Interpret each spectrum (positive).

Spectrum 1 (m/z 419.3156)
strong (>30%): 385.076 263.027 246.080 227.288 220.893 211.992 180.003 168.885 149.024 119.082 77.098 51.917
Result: Ion formula probably C26H43O4+. Much of the strong signal is not assigned to this ion. Eluted at 129 s.

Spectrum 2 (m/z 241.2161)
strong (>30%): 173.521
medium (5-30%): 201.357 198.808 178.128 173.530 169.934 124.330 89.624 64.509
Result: Ion formula probably C15H29O2+. Much of the strong signal is not assigned to this ion. Eluted at 427 s.

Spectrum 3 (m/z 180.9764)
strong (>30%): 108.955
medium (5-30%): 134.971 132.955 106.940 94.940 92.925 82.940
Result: Reads as inorganic or metal-containing ion. Eluted at 110 s.

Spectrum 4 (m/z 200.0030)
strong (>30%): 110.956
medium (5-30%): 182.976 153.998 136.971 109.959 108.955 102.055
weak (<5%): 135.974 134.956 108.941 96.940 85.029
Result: Reads as inorganic or metal-containing ion. Eluted at 111 s.

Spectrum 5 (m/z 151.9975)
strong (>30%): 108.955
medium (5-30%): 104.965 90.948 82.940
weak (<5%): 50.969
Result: Reads as inorganic or metal-containing ion. Eluted at 111 s.

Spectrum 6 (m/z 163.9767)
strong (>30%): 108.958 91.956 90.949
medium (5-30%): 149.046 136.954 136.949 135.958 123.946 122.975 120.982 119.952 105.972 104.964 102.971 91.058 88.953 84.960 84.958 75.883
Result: Reads as inorganic or metal-containing ion. Eluted at 319 s.

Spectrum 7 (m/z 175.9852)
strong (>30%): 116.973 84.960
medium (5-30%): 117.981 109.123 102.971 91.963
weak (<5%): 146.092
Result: Reads as inorganic or metal-containing ion. Eluted at 290 s.

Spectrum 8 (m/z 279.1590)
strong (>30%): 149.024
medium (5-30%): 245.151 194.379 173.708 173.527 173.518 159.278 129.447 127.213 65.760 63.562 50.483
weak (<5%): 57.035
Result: C16H23O4+; most likely C16H22O4 as [M+H]+. No structure assigned. Eluted at 183 s.
Fragment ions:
149.024: C8H5O3+
Candidates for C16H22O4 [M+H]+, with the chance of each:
Dibutyl phthalate, CCCCOC(=O)c1ccccc1C(=O)OCCCC (0.30)
Diisobutyl phthalate, CC(C)COC(=O)c1ccccc1C(=O)OCC(C)C (0.07)
Octyl hydrogen phthalate, CCCCCCCCOC(=O)c1ccccc1C(=O)O (0.06)
none of these (0.57)

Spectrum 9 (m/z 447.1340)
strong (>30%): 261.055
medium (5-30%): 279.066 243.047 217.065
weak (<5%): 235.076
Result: Candidate ion formulas, none certain: C20H23N4O6S+ (67% of fragment height). Eluted at 328 s.

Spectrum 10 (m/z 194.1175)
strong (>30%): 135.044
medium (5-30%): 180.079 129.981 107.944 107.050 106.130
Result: [M]+ of C11H16NO2; best candidate, uncertain: (4-carboxyphenyl)methyl-trimethylazanium, C[N+](C)(C)Cc1ccc(C(=O)O)cc1. Eluted at 215 s.
Fragment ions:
107.050: C7H7O+ (C4H9NO lost)
135.044: C8H7O2+ (C3H9N lost)
Candidates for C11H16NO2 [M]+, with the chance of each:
(4-carboxyphenyl)methyl-trimethylazanium, C[N+](C)(C)Cc1ccc(C(=O)O)cc1 (0.55)
(3-carboxyphenyl)methyl-trimethylazanium, C[N+](C)(C)Cc1cccc(C(=O)O)c1 (0.06)
none of these (0.39)

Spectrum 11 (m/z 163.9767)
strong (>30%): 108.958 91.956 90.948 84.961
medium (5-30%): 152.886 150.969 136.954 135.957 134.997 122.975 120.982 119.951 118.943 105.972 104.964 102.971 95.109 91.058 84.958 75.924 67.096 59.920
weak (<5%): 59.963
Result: Reads as inorganic or metal-containing ion. Eluted at 433 s.

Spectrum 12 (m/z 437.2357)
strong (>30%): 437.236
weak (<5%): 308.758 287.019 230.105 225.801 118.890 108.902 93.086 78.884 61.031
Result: Ion formula probably C18H38NaO10+. This ion alone may not settle the call. Eluted at 444 s.

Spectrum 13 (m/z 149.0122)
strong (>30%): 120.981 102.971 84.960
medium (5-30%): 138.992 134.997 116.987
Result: Reads as inorganic or metal-containing ion. Eluted at 450 s.

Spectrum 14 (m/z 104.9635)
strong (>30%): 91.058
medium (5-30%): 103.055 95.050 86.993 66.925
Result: Not annotated. Eluted at 223 s.

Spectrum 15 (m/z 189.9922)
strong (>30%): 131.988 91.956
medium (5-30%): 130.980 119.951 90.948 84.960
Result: Reads as inorganic or metal-containing ion. Eluted at 170 s.

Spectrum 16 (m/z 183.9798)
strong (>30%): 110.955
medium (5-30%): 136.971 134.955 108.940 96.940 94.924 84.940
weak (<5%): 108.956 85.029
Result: Reads as inorganic or metal-containing ion. Eluted at 108 s.

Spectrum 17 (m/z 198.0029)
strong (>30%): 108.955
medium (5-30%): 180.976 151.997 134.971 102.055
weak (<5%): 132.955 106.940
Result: Reads as inorganic or metal-containing ion. Eluted at 110 s.

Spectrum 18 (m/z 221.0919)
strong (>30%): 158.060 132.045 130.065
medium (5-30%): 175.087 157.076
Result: [M+H]+ of C11H12N2O3; best candidate, uncertain: Oxindolylalanine, NC(CC1C(=O)Nc2ccccc21)C(=O)O. Eluted at 328 s.
Fragment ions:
130.065: C9H8N+ (C2H5NO3 lost)
132.045: C8H6NO+ (C3H7NO2 lost)
157.076: C10H9N2+ (CH2O2 + H2O lost)
158.060: C10H8NO+ (CH5NO2 lost)
175.087: C10H11N2O+ (CH2O2 lost)
Candidates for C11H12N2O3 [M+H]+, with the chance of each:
Oxindolylalanine, NC(CC1C(=O)Nc2ccccc21)C(=O)O (0.57)
O=C(O)C1CC2c3ccccc3NOC2N1 (0.06)
O=C(O)C1CC2(O)c3ccccc3NC2N1 (0.05)
none of these (0.32)

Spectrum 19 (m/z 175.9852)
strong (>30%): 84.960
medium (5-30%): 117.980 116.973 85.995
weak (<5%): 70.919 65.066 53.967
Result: Reads as inorganic or metal-containing ion. Eluted at 336 s.

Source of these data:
Mass spectrometer: Thermo Fusion
Run type: standard
Material: metabolite standards
Project: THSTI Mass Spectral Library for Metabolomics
